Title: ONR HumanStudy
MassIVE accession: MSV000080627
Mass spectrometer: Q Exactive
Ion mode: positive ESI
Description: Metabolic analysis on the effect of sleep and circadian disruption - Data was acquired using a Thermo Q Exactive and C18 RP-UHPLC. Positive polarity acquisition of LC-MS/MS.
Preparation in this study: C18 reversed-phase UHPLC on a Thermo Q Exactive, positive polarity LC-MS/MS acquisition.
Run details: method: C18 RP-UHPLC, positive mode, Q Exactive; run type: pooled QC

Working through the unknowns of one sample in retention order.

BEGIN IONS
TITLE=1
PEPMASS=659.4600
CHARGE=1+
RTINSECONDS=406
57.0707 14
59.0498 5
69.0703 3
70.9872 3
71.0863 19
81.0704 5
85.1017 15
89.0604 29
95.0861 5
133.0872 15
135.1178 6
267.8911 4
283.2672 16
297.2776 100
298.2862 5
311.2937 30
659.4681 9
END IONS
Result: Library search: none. Formula: undetermined.

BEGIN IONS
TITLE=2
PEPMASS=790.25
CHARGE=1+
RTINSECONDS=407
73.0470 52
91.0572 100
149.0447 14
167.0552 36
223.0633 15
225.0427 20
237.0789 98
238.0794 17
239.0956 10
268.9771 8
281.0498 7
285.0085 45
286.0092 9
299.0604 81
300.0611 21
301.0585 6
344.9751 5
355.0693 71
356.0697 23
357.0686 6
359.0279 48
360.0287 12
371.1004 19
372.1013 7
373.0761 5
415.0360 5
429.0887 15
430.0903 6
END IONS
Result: Reads as siloxane background ion.

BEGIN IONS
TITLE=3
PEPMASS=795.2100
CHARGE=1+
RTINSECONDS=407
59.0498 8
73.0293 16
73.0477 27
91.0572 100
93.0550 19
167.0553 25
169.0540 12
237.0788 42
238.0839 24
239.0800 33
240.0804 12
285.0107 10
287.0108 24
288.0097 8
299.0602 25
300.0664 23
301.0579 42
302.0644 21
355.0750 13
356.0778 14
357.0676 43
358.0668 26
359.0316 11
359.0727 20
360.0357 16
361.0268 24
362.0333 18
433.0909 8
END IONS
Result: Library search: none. Formula: undetermined.

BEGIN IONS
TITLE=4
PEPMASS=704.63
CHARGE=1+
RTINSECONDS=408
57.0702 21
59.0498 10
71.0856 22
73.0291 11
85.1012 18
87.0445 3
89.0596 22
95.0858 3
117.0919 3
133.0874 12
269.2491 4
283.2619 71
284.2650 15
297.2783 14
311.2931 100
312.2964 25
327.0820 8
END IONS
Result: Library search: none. Formula: undetermined.

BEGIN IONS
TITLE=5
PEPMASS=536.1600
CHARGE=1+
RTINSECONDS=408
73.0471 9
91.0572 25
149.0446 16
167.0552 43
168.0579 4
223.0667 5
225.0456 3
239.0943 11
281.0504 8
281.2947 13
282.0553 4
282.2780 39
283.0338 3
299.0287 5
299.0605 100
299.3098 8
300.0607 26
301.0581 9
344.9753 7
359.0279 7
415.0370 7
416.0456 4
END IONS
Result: Reads as siloxane background ion.

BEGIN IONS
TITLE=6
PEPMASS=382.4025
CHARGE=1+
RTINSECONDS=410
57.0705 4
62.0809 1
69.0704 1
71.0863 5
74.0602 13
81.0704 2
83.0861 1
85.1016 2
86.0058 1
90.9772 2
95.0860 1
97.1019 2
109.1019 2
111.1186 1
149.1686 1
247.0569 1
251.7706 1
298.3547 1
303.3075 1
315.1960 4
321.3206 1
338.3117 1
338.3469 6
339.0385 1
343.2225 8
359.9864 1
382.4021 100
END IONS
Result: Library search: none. Formula: undetermined.

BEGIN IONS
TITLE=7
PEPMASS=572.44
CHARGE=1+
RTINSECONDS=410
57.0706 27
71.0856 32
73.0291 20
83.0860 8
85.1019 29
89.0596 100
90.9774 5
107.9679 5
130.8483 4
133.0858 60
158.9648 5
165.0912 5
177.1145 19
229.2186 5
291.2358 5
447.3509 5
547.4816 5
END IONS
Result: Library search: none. Formula: undetermined.

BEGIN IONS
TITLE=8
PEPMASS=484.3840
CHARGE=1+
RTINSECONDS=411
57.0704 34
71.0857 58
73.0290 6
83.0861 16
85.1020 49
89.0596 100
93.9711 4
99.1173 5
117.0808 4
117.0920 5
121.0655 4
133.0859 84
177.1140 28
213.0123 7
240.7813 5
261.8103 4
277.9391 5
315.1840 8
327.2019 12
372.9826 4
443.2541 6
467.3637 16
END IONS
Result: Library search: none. Formula: undetermined.

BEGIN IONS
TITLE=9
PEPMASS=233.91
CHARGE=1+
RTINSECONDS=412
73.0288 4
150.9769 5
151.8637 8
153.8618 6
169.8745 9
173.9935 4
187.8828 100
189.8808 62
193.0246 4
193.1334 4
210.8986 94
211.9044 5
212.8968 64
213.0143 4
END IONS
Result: Reads as inorganic or metal-containing ion.

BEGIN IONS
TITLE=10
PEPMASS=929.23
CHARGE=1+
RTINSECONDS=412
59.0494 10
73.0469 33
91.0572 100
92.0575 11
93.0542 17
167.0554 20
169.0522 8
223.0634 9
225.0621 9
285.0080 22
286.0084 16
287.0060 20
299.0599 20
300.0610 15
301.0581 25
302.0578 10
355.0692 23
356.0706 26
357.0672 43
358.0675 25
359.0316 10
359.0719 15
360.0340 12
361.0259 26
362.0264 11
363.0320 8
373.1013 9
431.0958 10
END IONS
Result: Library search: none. Formula: undetermined.

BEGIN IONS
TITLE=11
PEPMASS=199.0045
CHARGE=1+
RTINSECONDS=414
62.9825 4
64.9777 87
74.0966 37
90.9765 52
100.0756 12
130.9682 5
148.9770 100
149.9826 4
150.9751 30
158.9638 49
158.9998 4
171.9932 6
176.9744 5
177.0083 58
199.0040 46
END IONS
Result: Reads as inorganic or metal-containing ion.

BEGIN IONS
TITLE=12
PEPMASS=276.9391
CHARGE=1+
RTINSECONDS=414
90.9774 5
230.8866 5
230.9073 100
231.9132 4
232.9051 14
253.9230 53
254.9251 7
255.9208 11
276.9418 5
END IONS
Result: Reads as inorganic or metal-containing ion.

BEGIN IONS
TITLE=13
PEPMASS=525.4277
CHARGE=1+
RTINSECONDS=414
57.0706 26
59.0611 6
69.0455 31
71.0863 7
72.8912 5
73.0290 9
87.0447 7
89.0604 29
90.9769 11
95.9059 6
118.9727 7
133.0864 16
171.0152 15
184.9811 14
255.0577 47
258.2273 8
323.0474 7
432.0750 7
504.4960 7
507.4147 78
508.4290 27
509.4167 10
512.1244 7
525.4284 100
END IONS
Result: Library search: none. Formula: undetermined.

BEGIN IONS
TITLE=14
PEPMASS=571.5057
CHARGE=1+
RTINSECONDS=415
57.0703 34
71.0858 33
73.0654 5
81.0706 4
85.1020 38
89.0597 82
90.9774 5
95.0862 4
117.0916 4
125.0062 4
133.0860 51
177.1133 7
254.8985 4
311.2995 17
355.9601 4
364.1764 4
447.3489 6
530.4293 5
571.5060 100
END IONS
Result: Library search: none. Formula: undetermined.

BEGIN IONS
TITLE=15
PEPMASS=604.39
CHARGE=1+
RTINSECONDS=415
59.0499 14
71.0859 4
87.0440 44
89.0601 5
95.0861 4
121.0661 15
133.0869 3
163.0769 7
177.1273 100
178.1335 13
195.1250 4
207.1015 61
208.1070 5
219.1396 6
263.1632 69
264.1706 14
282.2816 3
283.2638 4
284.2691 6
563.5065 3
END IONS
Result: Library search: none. Formula: undetermined.

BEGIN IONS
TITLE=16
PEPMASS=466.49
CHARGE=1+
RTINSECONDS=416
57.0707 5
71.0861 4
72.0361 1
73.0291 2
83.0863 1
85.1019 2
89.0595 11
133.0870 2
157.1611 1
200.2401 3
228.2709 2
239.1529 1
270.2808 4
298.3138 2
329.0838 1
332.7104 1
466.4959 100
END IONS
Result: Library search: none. Formula: undetermined.

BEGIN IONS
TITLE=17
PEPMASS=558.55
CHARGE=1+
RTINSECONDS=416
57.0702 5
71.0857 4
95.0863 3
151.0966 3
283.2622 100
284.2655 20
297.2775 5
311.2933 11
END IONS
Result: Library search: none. Formula: undetermined.

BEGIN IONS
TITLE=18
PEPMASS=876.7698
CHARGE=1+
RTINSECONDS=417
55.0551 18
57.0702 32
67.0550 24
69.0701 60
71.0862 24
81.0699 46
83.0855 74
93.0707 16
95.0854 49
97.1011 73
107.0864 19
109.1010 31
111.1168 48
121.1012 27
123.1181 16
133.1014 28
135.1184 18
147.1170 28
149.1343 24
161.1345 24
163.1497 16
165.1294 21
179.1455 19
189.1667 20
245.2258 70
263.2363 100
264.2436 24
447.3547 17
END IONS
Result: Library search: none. Formula: undetermined.

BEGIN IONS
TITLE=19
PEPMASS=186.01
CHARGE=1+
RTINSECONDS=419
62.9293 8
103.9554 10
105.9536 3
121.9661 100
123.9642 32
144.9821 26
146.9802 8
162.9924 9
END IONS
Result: Reads as inorganic or metal-containing ion.
